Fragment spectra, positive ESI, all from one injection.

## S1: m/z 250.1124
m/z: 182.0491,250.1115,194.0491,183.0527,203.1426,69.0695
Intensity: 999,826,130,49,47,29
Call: Tentatively N-(3-methylbut-2-enyl)-2-methylsulfanyl-7H-purin-6-amine, CSc1nc(NCC=C(C)C)c2[nH]cnc2n1 (C11H15N5S, [M+H]+). Confidence 0.61. RT = 402 s.
Chance of each structure for C11H15N5S [M+H]+: N-(3-methylbut-2-enyl)-2-methylsulfanyl-7H-purin-6-amine, CSc1nc(NCC=C(C)C)c2[nH]cnc2n1, p=0.61 | none of these, p=0.39
Annotated peaks: 250.1115: precursor | 194.0491: C7H8N5S+ | 182.0491: C6H8N5S+

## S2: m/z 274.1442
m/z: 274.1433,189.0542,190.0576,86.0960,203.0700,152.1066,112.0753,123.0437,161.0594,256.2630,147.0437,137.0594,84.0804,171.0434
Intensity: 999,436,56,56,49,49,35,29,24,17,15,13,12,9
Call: Tentatively O=C(C=CC=Cc1ccc(O)c(O)c1)N1CCCCC1 (C16H19NO3, [M+H]+). Confidence 0.65. RT = 395 s.
Chance of each structure for C16H19NO3 [M+H]+: O=C(C=CC=Cc1ccc(O)c(O)c1)N1CCCCC1, p=0.65 | none of these, p=0.35
Annotated peaks: 274.1433: precursor | 203.0700: C12H11O3+ | 189.0542: C11H9O3+ | 161.0594: C10H9O2+ | 152.1066: C9H14NO+ | 123.0437: C7H7O2+ | 112.0753: C6H10NO+ | 86.0960: C5H12N+

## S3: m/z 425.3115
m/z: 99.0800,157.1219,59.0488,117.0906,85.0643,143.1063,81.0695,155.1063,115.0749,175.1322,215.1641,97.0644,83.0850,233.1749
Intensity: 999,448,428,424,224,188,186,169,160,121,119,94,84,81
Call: Tentatively PPG (7), CC(O)COC(C)COC(C)COC(C)COC(C)COC(C)COC(C)CO or a related isomer (C21H44O8, [M+H]+). Confidence 0.57. RT = 400 s.
Chance of each structure for C21H44O8 [M+H]+: PPG (7), CC(O)COC(C)COC(C)COC(C)COC(C)COC(C)COC(C)CO, p=0.10 | none of these, p=0.90
Annotated peaks: 233.1749: C12H25O4+ | 215.1641: C12H23O3+ | 175.1322: C9H19O3+ | 157.1219: C9H17O2+ | 155.1063: C9H15O2+ | 143.1063: C8H15O2+ | 117.0906: C6H13O2+ | 115.0749: C6H11O2+ | 99.0800: C6H11O+ | 97.0644: C6H9O+ | 85.0643: C5H9O+ | 83.0850: C6H11+ | 81.0695: C6H9+ | 59.0488: C3H7O+

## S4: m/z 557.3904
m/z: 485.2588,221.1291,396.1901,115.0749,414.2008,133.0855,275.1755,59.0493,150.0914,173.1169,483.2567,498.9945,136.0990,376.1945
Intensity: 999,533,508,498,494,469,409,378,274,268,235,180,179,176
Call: Composition C27H57O11+; not identified further. A better scan would help confirm this. RT = 397 s

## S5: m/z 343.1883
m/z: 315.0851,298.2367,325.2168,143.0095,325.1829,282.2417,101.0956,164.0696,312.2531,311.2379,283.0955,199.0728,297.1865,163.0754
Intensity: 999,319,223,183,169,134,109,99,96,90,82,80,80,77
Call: Tentative composition C14H32O7P+. A better scan would help confirm this. RT = 437 s

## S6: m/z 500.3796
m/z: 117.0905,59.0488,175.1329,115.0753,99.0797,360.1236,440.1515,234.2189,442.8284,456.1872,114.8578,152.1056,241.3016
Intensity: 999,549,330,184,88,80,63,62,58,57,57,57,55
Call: Tentatively PPG (8), CC(O)COC(C)COC(C)COC(C)COC(C)COC(C)COC(C)COC(C)CO (C24H50O9, [M+NH4]+). Confidence 0.69. RT = 433 s.
Chance of each structure for C24H50O9 [M+NH4]+: PPG (8), CC(O)COC(C)COC(C)COC(C)COC(C)COC(C)COC(C)COC(C)CO, p=0.69 | CC(O)COC(C)COC(C)COC(C)COCC(C)OCC(C)OCC(C)OCC(C)O, p=0.06 | none of these, p=0.25
Annotated peaks: 175.1329: C9H19O3+ | 152.1056: C9H14NO+ | 117.0905: C6H13O2+ | 115.0753: C6H11O2+ | 99.0797: C6H11O+ | 59.0488: C3H7O+

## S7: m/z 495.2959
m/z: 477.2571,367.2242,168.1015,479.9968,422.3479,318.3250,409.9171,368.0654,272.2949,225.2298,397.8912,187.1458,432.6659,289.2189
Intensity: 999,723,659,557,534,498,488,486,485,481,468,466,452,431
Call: Tentative composition C27H43O8+. A better scan would help confirm this. RT = 397 s

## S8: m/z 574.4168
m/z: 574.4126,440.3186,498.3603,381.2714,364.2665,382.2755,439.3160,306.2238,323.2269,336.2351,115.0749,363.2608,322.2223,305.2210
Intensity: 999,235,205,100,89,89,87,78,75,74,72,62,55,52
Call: Tentative composition C27H60NO11+. A better scan would help confirm this. RT = 393 s

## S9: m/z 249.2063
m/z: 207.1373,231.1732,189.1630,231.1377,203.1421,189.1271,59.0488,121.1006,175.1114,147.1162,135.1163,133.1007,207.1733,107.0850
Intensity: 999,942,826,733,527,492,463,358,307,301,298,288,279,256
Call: Tentative composition C13H29O4+. The call may need more than this one scan. RT = 437 s

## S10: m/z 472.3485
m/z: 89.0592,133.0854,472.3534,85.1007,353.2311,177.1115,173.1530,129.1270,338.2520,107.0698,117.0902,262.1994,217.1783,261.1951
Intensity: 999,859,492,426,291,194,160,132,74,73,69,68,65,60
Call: Tentatively CCCCCCOCCOCCOCCOCCOCCOCCOCCOCCO (C22H46O9, [M+NH4]+). Class: Organooxygen compounds. Confidence 0.57. RT = 441 s.
Chance of each structure for C22H46O9 [M+NH4]+: CCCCCCOCCOCCOCCOCCOCCOCCOCCOCCO, p=0.57 | CCC(C)CCOCCOCCOCCOCCOCCOCCOCCOCCO, p=0.08 | none of these, p=0.35
Annotated peaks: 338.2520: C16H36NO6+ | 217.1783: C12H25O3+ | 177.1115: C8H17O4+ | 173.1530: C10H21O2+ | 133.0854: C6H13O3+ | 129.1270: C8H17O+ | 117.0902: C6H13O2+ | 107.0698: C4H11O3+ | 89.0592: C4H9O2+ | 85.1007: C6H13+

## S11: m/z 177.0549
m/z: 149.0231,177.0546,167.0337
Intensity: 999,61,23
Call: Composition C10H9O3+; not identified further. Confidence 0.93. RT = 465 s.
Chance of each structure: Monoethyl phthalate, CCOC(=O)c1ccccc1C(=O)O as [M+H-H2O]+, p=0.30 | 3,4-dihydro-2-benzoxepine-1,5-dione, O=C1CCOC(=O)c2ccccc21 as [M+H]+, p=0.04 | none of these, p=0.66
Annotated peaks: 177.0546: precursor | 149.0231: C8H5O3+

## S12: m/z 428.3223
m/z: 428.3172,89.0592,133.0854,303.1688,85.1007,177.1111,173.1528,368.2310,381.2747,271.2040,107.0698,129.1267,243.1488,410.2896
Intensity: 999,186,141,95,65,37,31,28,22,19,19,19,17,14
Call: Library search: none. Formula: undetermined. Low-mass fragments fit 173.1528 C10H21O2+, 133.0854 C6H13O3+, 129.1267 C8H17O+, 107.0698 C4H11O3+, 89.0592 C4H9O2+, 85.1007 C6H13+. Commonly read as 133.0854 (polyethylene glycol unit), 89.0592 (polyethylene glycol unit), though other structures fit. RT = 436 s

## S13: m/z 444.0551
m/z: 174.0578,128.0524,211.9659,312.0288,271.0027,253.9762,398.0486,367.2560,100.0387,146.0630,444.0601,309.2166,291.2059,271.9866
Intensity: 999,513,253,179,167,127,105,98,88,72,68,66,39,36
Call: [M+H]+ of C18H19Cl2N3O4S, probably Cc1onc(-c2c(Cl)cccc2Cl)c1C(=O)NCC1NC(C(=O)O)C(C)(C)S1. Confidence 0.73. RT = 398 s.
Chance of each structure for C18H19Cl2N3O4S [M+H]+: Cc1onc(-c2c(Cl)cccc2Cl)c1C(=O)NCC1NC(C(=O)O)C(C)(C)S1, p=0.73 | none of these, p=0.27
Annotated peaks: 398.0486: C17H18Cl2N3O2S+ | 312.0288: C13H12Cl2N3O2+ | 271.0027: C11H9Cl2N2O2+ from *NC(=O)c1c(-c2c(Cl)cccc2Cl)noc1C | 211.9659: C9H4Cl2NO+ | 174.0578: C7H12NO2S+ from *CC1NC(C(=O)O)C(C)(C)S1 | 146.0630: C6H12NOS+ | 128.0524: C6H10NS+ | 100.0387: C4H6NO2+

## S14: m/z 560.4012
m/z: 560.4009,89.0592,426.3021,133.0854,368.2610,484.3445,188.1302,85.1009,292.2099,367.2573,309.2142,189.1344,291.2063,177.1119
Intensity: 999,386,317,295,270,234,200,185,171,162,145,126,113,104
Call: Composition C26H58NO11+; not identified further. A better scan would help confirm this. RT = 447 s

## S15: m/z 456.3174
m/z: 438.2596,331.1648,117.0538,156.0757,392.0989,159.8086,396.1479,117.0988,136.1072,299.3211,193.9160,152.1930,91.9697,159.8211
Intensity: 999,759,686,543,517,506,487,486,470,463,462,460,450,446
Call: Composition C21H46NO9+; not identified further. A better scan would help confirm this. RT = 393 s

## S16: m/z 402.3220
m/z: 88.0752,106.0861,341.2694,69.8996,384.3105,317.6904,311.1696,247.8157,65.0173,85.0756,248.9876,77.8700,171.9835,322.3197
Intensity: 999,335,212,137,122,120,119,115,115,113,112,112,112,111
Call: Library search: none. Candidate ion formulas, none certain: C22H44NO5+ (score 0.48, explains 26%). Neutral losses: H2O to 384.3105. Low-mass fragments fit 106.0861 C4H12NO2+, 88.0752 C4H10NO+, 85.0756 C4H9N2+. RT = 451 s

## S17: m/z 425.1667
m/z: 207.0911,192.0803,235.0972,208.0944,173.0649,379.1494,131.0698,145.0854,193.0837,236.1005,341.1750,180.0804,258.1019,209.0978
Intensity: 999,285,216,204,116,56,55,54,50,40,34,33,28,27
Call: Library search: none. Formula: undetermined. Low-mass fragments fit 145.0854 C7H13O3+, 131.0698 C6H11O3+. RT = 416 s

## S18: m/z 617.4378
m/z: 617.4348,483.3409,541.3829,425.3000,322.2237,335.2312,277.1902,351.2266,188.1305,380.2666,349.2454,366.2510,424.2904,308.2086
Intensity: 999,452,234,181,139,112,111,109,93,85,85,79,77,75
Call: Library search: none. Formula: undetermined. RT = 405 s

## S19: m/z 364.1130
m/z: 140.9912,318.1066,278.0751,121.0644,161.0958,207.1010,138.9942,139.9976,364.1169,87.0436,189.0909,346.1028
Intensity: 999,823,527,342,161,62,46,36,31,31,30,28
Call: Tentative composition C19H21ClNO4+. The selected precursor is its M+2 isotope peak. RT = 454 s

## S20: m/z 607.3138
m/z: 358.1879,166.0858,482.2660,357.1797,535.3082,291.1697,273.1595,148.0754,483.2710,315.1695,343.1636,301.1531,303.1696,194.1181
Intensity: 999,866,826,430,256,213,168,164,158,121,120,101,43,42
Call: Tentative composition C33H43N4O7+. Class: Tetrapyrroles and derivatives. A better scan would help confirm this. Confidence 0.87. RT = 403 s.
Annotated peaks: 358.1879: C20H26N2O4+• | 357.1797: C20H25N2O4+ | 343.1636: C19H23N2O4+ | 315.1695: C18H23N2O3+ | 303.1696: C17H23N2O3+ | 301.1531: C17H21N2O3+ | 291.1697: C16H23N2O3+ | 273.1595: C16H21N2O2+ | 166.0858: C9H12NO2+ | 148.0754: C9H10NO+

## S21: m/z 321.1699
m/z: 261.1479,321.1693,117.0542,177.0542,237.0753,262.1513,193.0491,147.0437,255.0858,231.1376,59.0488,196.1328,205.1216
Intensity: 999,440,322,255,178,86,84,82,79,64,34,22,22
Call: Ion C18H25O5+, likely [M+H]+ of C18H24O5; structure open. Confidence 0.89. RT = 460 s.
Annotated peaks: 321.1693: precursor | 261.1479: C16H21O3+ | 237.0753: C12H13O5+ | 231.1376: C15H19O2+ | 193.0491: C10H9O4+ | 177.0542: C10H9O3+ | 147.0437: C9H7O2+ | 117.0542: C5H9O3+

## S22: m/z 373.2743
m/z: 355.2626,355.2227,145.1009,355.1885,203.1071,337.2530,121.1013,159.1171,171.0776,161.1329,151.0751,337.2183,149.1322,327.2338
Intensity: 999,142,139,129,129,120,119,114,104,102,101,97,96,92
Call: Ion C24H37O3+, likely [M+H]+ of C24H36O3; structure open. Class: Steroids and steroid derivatives. Confidence 0.80. RT = 462 s.
Annotated peaks: 355.2626: C24H35O2+ | 161.1329: C12H17+ | 159.1171: C12H15+ | 151.0751: C9H11O2+ | 149.1322: C11H17+ | 145.1009: C11H13+ | 121.1013: C9H13+

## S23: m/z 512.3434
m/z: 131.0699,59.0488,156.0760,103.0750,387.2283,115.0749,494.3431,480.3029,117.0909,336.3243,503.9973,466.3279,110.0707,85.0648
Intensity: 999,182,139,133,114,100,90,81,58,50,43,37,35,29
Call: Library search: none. Formula: undetermined. Low-mass fragments fit 156.0760 C6H10N3O2+, 131.0699 C6H11O3+, 117.0909 C6H13O2+, 115.0749 C6H11O2+, 103.0750 C5H11O2+, 59.0488 C3H7O+. RT = 446 s

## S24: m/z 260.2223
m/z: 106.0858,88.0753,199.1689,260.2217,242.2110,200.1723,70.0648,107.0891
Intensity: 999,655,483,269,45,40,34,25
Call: [M+H]+ of C14H29NO3, probably N,N-bis(2-hydroxyethyl)decanamide, CCCCCCCCCC(=O)N(CCO)CCO. Class: Fatty Acyls. Confidence 0.77. RT = 439 s.
Chance of each structure for C14H29NO3 [M+H]+: N,N-bis(2-hydroxyethyl)decanamide, CCCCCCCCCC(=O)N(CCO)CCO, p=0.77 | none of these, p=0.23
Annotated peaks: 260.2217: precursor | 242.2110: C14H28NO2+ | 199.1689: C12H23O2+ | 106.0858: C4H12NO2+ from *N(CCO)CCO | 88.0753: C4H10NO+

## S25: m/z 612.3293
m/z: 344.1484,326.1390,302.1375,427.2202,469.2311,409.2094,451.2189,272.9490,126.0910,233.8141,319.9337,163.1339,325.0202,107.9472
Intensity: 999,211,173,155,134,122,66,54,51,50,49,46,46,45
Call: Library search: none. Candidate ion formulas, none certain: C33H46N3O8+ (score 0.10, explains 75%). Low-mass fragments fit 126.0910 C7H12NO+. RT = 420 s

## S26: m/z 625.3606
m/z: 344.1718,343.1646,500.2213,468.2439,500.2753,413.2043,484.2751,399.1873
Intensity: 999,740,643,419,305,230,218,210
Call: Tentative composition C34H49N4O7+. A better scan would help confirm this. Confidence 0.74. RT = 396 s.
Annotated peaks: 413.2043: C23H29N2O5+ | 399.1873: C17H27N4O7+ | 344.1718: C19H24N2O4+• | 343.1646: C19H23N2O4+

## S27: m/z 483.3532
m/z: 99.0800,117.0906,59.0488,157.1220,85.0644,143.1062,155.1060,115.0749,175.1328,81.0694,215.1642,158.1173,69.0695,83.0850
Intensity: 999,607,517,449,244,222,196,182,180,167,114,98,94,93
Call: [M+H]+ of C24H50O9; probably PPG (8), CC(O)COC(C)COC(C)COC(C)COC(C)COC(C)COC(C)COC(C)CO or a near isomer. Confidence 0.74. RT = 440 s.
Chance of each structure for C24H50O9 [M+H]+: PPG (8), CC(O)COC(C)COC(C)COC(C)COC(C)COC(C)COC(C)COC(C)CO, p=0.18 | none of these, p=0.82
Annotated peaks: 215.1642: C12H23O3+ | 175.1328: C9H19O3+ | 157.1220: C9H17O2+ | 155.1060: C9H15O2+ | 143.1062: C8H15O2+ | 117.0906: C6H13O2+ | 115.0749: C6H11O2+ | 99.0800: C6H11O+ | 85.0644: C5H9O+ | 83.0850: C6H11+ | 81.0694: C6H9+ | 69.0695: C5H9+ | 59.0488: C3H7O+

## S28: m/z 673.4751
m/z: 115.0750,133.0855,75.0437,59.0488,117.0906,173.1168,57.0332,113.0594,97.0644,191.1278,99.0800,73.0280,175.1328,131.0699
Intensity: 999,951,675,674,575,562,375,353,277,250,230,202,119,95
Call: Ion C33H69O13+, likely [M+H]+ of C33H68O13; structure open. Confidence 0.71. RT = 456 s.
Chance of each structure for C33H68O13 [M+H]+: CC(COCC(C)OC(C)COCC(C)OC(C)CO)OCC(O)COCC(C)OCC(C)OC(C)COCC(C)OC(C)CO, p=0.18 | CC(O)COC(C)COC(C)COC(C)COC(C)COC(C)COC(C)COC(C)COC(C)COC(C)COCC(O)CO (in silico), p=0.04 | CC(CO)OCC(C)OCC(C)OCC(C)OCC(C)OCC(C)OCC(C)OCC(C)OCC(C)OCC(C)OCC(O)CO (in silico), p=0.04 | none of these, p=0.74
Annotated peaks: 191.1278: C9H19O4+ | 175.1328: C9H19O3+ | 173.1168: C9H17O3+ | 133.0855: C6H13O3+ | 131.0699: C6H11O3+ | 117.0906: C6H13O2+ | 115.0750: C6H11O2+ | 113.0594: C6H9O2+ | 99.0800: C6H11O+ | 97.0644: C6H9O+ | 75.0437: C3H7O2+ | 73.0280: C3H5O2+ | 59.0488: C3H7O+ | 57.0332: C3H5O+

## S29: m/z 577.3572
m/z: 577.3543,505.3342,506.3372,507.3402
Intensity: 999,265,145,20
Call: Ion C27H54NaO11+, likely [M+Na]+ of C27H54O11; structure open. A better scan would help confirm this. Confidence 0.91. RT = 463 s.
Chance of each structure for C27H54O11 [M+Na]+: CC(O)COC(C)COC(C)COC(C)COC(C)COC(C)COC(C)COC(C)COCCC(=O)O, p=0.22 | CC(CO)OCC(C)OCC(C)OCC(C)OCC(C)OCC(C)OCC(C)OCC(C)OCCC(=O)O (in silico), p=0.04 | none of these, p=0.74

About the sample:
Source given for the study: environmental samples
Mass spectrometer: LTQ Orbitrap Elite
Sample metadata: site: Tijuana River; method: LC-MS/MS positive mode, LTQ Orbitrap Elite; material: seawater or river water; latitude and longitude as deposited: 32.55 N, 117.08 W; extract: PPL solid-phase extraction; setting: river water (Tijuana River)
Title: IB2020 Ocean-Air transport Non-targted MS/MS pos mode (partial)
